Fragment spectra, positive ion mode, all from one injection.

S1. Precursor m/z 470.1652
201.091 32 C13H13O2+
227.107 33 C15H15O2+
269.117 35 C17H17O3+
285.112 42 C17H17O4+
287.128 33 C17H19O4+
297.112 42 C18H17O4+
301.106 33 C17H17O5+
311.090 39 C18H15O5+
311.127 49 C19H19O4+
315.122 40 C18H19O5+
325.106 33 C19H17O5+
329.101 44 C18H17O6+
329.139 41 C19H21O5+
339.124 33 C20H19O5+
343.118 38 C19H19O6+
343.154 31 C20H23O5+
357.095 37 C19H17O7+
357.136 50
361.130 36 C19H21O7+
371.109 39
371.151 62
375.102 39
375.150 35
389.117 70
389.169 51
393.116 37 C19H21O9+ loss of C2H7NO2
399.146 48
407.132 66 C20H23O9+ loss of CH5NO2
417.117 61 C21H21O9+ loss of 2 H2O + NH3
417.163 57 C18H27NO10+•
435.119 100
435.170 73
447.347 31
452.096 31
452.161 31
453.131 59
Call: Tentative composition C21H28NO11+. Observed at 4.2 min.

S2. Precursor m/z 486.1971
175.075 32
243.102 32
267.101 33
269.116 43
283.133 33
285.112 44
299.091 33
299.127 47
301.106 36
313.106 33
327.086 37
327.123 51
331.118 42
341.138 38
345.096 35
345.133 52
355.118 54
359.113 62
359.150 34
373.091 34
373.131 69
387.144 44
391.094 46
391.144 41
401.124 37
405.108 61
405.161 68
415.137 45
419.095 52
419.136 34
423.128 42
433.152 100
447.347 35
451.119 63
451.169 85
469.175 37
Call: Composition C22H32NO11+; not identified further. Observed at 4.4 min.

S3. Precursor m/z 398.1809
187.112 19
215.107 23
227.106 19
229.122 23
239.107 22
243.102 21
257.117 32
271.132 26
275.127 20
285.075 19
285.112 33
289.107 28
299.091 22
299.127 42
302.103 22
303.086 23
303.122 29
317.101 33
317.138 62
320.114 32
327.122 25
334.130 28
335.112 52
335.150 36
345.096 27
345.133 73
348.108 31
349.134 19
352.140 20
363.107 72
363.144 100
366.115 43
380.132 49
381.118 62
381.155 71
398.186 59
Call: Losses from the precursor: NH3 to 381.155, H2O + NH3 to 363.144, C2H6O to 352.140. Observed at 4.1 min.

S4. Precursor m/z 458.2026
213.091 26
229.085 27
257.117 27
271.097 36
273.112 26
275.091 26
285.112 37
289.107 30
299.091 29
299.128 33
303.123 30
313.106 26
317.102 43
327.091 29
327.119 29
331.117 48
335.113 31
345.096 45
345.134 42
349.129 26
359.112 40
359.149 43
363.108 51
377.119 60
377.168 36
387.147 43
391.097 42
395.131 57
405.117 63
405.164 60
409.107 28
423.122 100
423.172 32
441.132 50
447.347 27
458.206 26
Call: Tentative composition C21H32NO10+. Observed at 4.1 min.

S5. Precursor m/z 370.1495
187.112 18 C13H15O+
189.091 19 C12H13O2+
201.091 21 C13H13O2+
203.106 19 C13H15O2+
215.107 19 C14H15O2+
229.087 25 C14H13O3+
229.122 32 C15H17O2+
231.102 20 C14H15O3+
243.102 18 C15H15O3+
243.138 19 C16H19O2+
247.096 27 C14H15O4+
257.117 22 C16H17O3+
261.112 31 C15H17O4+
271.097 18 C16H15O4+ loss of CH9NO4
271.133 34
275.091 26 C15H15O5+ loss of C2H9NO3
275.128 25 C16H19O4+ loss of CH5NO4
289.107 65 C16H17O5+ loss of CH7NO3
289.143 55
292.119 24 C15H18NO5+ loss of C2H6O3
293.103 23 C15H17O6+ loss of C2H7NO2
307.117 60 C16H19O6+ loss of CH5NO2
307.153 27
310.129 19 C15H20NO6+ loss of C2H4O2
317.102 31 C17H17O6+ loss of 2 H2O + NH3
317.138 66
320.114 21 C16H18NO6+ loss of CH6O2
321.097 22 C16H17O7+ loss of CH7NO
334.131 19
335.112 93 C17H19O7+ loss of H2O + NH3
335.149 100
338.124 38 C16H20NO7+ loss of CH4O
352.142 34
353.123 83 C17H21O8+ loss of NH3
353.160 68
370.151 35 precursor
Call: Composition C17H24NO8+; not identified further. Observed at 4.4 min.

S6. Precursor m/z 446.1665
217.086 32 C13H13O3+
243.101 29 C15H15O3+
245.080 31 C14H13O4+
259.097 41
269.118 25 C17H17O3+
273.112 29 C16H17O4+
277.107 27 C15H17O5+
287.091 41 C16H15O5+
289.107 28 C16H17O5+
291.086 27
301.107 33 C17H17O5+
305.102 39 C16H17O6+
315.086 36 C17H15O6+
315.122 29 C18H19O5+
319.081 26 C16H15O7+
319.118 37 C17H19O6+
323.112 26 C16H19O7+
333.097 52 C17H17O7+
333.133 38 C18H21O6+
337.127 31 C17H21O7+
347.112 41 C18H19O7+ loss of CH9NO4
347.150 44
351.108 62 C17H19O8+ loss of C2H9NO3
361.092 34 C18H17O8+ loss of CH11NO3
365.123 77 C18H21O8+ loss of CH7NO3
375.102 30
375.148 31
379.099 40
383.135 49 C18H23O9+ loss of CH5NO2
393.114 78
393.156 32
397.110 25
411.125 100
411.168 24
414.167 53
446.165 25 precursor
Call: Tentative composition C19H28NO11+. Observed at 4.1 min.

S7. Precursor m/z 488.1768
217.086 35 C13H13O3+
229.086 31 C14H13O3+
243.102 40 C15H15O3+
259.097 31 C15H15O4+
269.116 31
283.096 36
285.111 37
287.091 46
297.112 31 C18H17O4+
301.107 39
305.101 32 C16H17O6+
311.091 40 C18H15O5+
315.085 47
315.122 35 C18H19O5+
329.102 52 C18H17O6+
331.118 32 C18H19O6+
333.097 33
343.118 32 C19H19O6+
347.113 46 C18H19O7+
357.096 53 C19H17O7+
357.134 34 C20H21O6+
361.129 53 C19H21O7+
375.103 68
375.150 43
379.140 35 C19H23O8+
389.121 47
393.114 56
403.095 36
407.133 84 C20H23O9+ loss of CH7NO3
417.108 47
421.109 77
425.143 51 C20H25O10+ loss of CH5NO2
435.121 100
439.122 42 C20H23O11+ loss of CH7NO
447.347 32
453.134 94
Call: Likely formula C21H26O12 ([M+NH4]+, ion C21H30NO12+). Observed at 4.2 min.

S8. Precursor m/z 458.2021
213.091 34 C14H13O2+
227.107 36 C15H15O2+
257.117 34
259.096 39
271.097 45
271.130 33
285.112 36
299.091 37
299.127 48 C18H19O4+
303.123 31
313.107 34 C18H17O5+
317.102 48
317.138 32 C18H21O5+
327.122 50 C19H19O5+
331.117 47 C18H19O6+
335.111 32
345.096 60 C18H17O7+
345.134 64 C19H21O6+
349.129 43 C18H21O7+
359.112 40 C19H19O7+ loss of C2H13NO3
359.149 56 C20H23O6+ loss of CH9NO4
363.105 55
363.143 37 C19H23O7+ loss of C2H9NO3
373.086 33
373.133 33
377.122 82 C19H21O8+ loss of C2H11NO2
377.160 75 C20H25O7+ loss of CH7NO3
381.115 33
387.144 45 C21H23O7+ loss of H9NO3
391.096 51
395.132 67 C19H23O9+ loss of C2H9NO
405.116 74
405.163 81 C17H27NO10+•
423.127 100
423.167 99 C21H27O9+ loss of H2O + NH3
441.131 53
Call: Composition C21H32NO10+; not identified further. Observed at 4.3 min.

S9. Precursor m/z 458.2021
227.107 30 C15H15O2+
243.102 33 C15H15O3+
255.102 30
257.081 33
271.096 37
273.112 30
285.112 36
289.107 35
299.091 34
299.127 38 C18H19O4+
303.122 39
313.106 34 C18H17O5+
317.102 43
317.139 34 C18H21O5+
327.122 37 C19H19O5+
331.117 35 C18H19O6+
345.096 52 C18H17O7+
345.134 49 C19H21O6+
349.128 40 C18H21O7+
359.112 47 C19H19O7+ loss of C2H13NO3
359.150 44 C20H23O6+ loss of CH9NO4
363.107 58 C18H19O8+ loss of C3H13NO2
363.145 35 C19H23O7+ loss of C2H9NO3
373.088 33
373.133 37
377.122 79 C19H21O8+ loss of C2H11NO2
377.161 39 C20H25O7+ loss of CH7NO3
387.145 43 C21H23O7+ loss of H9NO3
391.097 48
395.131 51
405.116 64
405.162 71 C17H27NO10+•
409.105 36
423.119 100
423.169 55
441.130 38
Call: Tentative composition C21H32NO10+. Observed at 4.4 min.

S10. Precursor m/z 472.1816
215.108 22 C14H15O2+
227.107 25 C15H15O2+
239.108 22 C16H15O2+
243.102 30 C15H15O3+
245.117 24 C15H17O3+
255.101 25 C16H15O3+
257.117 26 C16H17O3+
267.102 25
271.096 36
285.111 32
287.128 22 C17H19O4+
289.107 23 C16H17O5+
299.091 27
299.127 28 C18H19O4+
313.107 37 C18H17O5+
327.123 24 C19H19O5+
331.117 40 C18H19O6+
341.102 35 C19H17O6+
341.139 23 C20H21O5+
345.096 31 C18H17O7+
345.134 36 C19H21O6+
349.129 26 C18H21O7+
359.113 55 C19H19O7+
373.128 51 C20H21O7+ loss of CH9NO4
377.123 53 C19H21O8+ loss of C2H9NO3
387.104 35
391.139 65 C20H23O8+ loss of CH7NO3
401.167 25 C18H27NO9+•
405.116 43 C20H21O9+ loss of CH9NO2
409.153 44
419.127 57
419.175 28
423.131 25
437.141 100
447.346 23
455.155 30 C21H27O11+ loss of NH3
Call: Composition C21H30NO11+; not identified further. Observed at 4.4 min.

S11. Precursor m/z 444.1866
201.091 29 C13H13O2+
215.107 29 C14H15O2+
227.107 25 C15H15O2+
229.086 24 C14H13O3+
231.102 28 C14H15O3+
243.101 37 C15H15O3+
257.117 29
275.093 28
285.112 49 C17H17O4+
287.127 24 C17H19O4+
289.107 37
299.127 34 C18H19O4+
303.086 28
303.122 37 C17H19O5+
313.106 36 C18H17O5+
317.102 38 C17H17O6+
317.138 36 C18H21O5+
331.117 60 C18H19O6+
335.112 38 C17H19O7+
345.133 57 C19H21O6+ loss of CH9NO4
349.091 31 C17H17O8+ loss of C3H13NO2
349.128 59 C18H21O7+ loss of C2H9NO3
359.112 43 C19H19O7+ loss of CH11NO3
363.106 42 C18H19O8+ loss of C2H11NO2
363.144 67 C19H23O7+ loss of CH7NO3
373.128 34 C20H21O7+ loss of H9NO3
377.124 51 C19H21O8+ loss of CH9NO2
381.112 40
381.159 36
391.099 25
391.139 85 C20H23O8+ loss of 2 H2O + NH3
395.139 32
409.109 47
409.154 100
427.119 25
427.171 35
Call: Likely formula C20H26O10 ([M+NH4]+, ion C20H30NO10+). Observed at 4.4 min.

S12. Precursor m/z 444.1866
213.092 27 C14H13O2+
215.107 28 C14H15O2+
231.102 25 C14H15O3+
243.101 29 C15H15O3+
257.117 32
271.096 33
285.112 45 C17H17O4+
289.107 33
299.128 29 C18H19O4+
303.086 33
303.122 44 C17H19O5+
313.107 37 C18H17O5+
317.102 38 C17H17O6+
317.138 36 C18H21O5+
327.122 29 C19H19O5+
331.081 25 C17H15O7+
331.118 56 C18H19O6+
335.112 31 C17H19O7+
345.134 56 C19H21O6+ loss of CH9NO4
349.091 38 C17H17O8+ loss of C3H13NO2
349.129 48 C18H21O7+ loss of C2H9NO3
359.113 34 C19H19O7+ loss of CH11NO3
363.106 47 C18H19O8+ loss of C2H11NO2
363.144 64 C19H23O7+ loss of CH7NO3
373.128 41 C20H21O7+ loss of H9NO3
377.125 40
381.111 40
381.162 29
391.100 32
391.139 82 C20H23O8+ loss of 2 H2O + NH3
395.140 26
409.109 53
409.156 100
427.121 36
427.173 29
444.189 35 precursor
Call: Composition C20H30NO10+; not identified further. Observed at 4.2 min.

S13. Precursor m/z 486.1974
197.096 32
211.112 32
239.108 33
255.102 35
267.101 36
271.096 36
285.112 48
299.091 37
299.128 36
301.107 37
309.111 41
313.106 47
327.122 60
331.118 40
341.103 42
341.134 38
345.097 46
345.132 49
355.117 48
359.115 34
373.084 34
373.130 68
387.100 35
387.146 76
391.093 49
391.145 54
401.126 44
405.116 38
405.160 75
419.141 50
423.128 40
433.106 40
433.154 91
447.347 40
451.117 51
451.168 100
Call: Tentative composition C22H32NO11+. Observed at 4.5 min.

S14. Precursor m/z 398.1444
211.112 19 C15H15O+
213.091 22 C14H13O2+
215.106 23 C14H15O2+
229.086 18 C14H13O3+
229.122 20 C15H17O2+
243.102 22 C15H15O3+
257.080 17 C15H13O4+
257.117 24 C16H17O3+
271.097 22 C16H15O4+
271.130 23
285.112 25 C17H17O4+
289.107 21 C16H17O5+
299.128 34
302.103 21 C16H16NO5+ loss of C2H8O4
303.086 19 C16H15O6+ loss of C2H9NO3
303.123 24 C17H19O5+ loss of CH5NO4
317.102 39 C17H17O6+ loss of CH7NO3
317.138 50
320.113 28 C16H18NO6+ loss of C2H6O3
327.123 24
331.118 16
334.129 28 C17H20NO6+ loss of CH2O2 + H2O
335.113 33 C17H19O7+ loss of CH5NO2
335.150 32
345.096 25 C18H17O7+ loss of 2 H2O + NH3
345.134 73
348.104 19
362.122 20 C18H20NO7+ loss of 2 H2O
363.107 56 C18H19O8+ loss of H2O + NH3
363.145 100
366.114 30
380.130 39
380.172 18
381.118 46 C18H21O9+ loss of NH3
381.156 59
398.144 29 precursor
Call: Composition C18H24NO9+; not identified further. Observed at 4.0 min.

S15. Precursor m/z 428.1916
189.091 22 C12H13O2+
213.092 23 C14H13O2+
215.107 26 C14H15O2+
227.107 27 C15H15O2+
231.101 23 C14H15O3+
243.101 25
255.101 27
259.096 25
269.116 28 C17H17O3+
273.112 36
287.091 33
287.127 29 C17H19O4+
301.107 37 C17H17O5+
301.143 31 C18H21O4+
315.086 26 C17H15O6+
315.122 35 C18H19O5+
319.117 36 C17H19O6+
329.102 30 C18H17O6+ loss of C2H13NO3
329.138 46 C19H21O5+ loss of CH9NO4
333.097 39 C17H17O7+ loss of C3H13NO2
333.134 29 C18H21O6+ loss of C2H9NO3
343.118 23 C19H19O6+ loss of CH11NO3
347.112 54 C18H19O7+ loss of C2H11NO2
347.149 55 C19H23O6+ loss of CH7NO3
357.133 32 C20H21O6+ loss of H9NO3
361.090 25
361.127 22 C19H21O7+ loss of CH9NO2
365.121 48
375.106 62
375.145 77 C20H23O7+ loss of 2 H2O + NH3
379.097 25
393.117 100
393.156 82 C20H25O8+ loss of H2O + NH3
410.141 23
411.120 59
411.168 37
Call: Likely formula C20H26O9 ([M+NH4]+, ion C20H30NO9+). Observed at 4.1 min.

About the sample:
Source given for the study: environmental samples
Instrument: Q Exactive
Preparation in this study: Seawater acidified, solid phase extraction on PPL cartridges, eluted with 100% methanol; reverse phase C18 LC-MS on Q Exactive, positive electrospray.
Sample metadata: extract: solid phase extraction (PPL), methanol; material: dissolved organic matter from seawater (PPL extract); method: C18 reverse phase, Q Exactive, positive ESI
Title: Lab ETNP 2017 and 2018
Tags: DOM, marine metabolomes
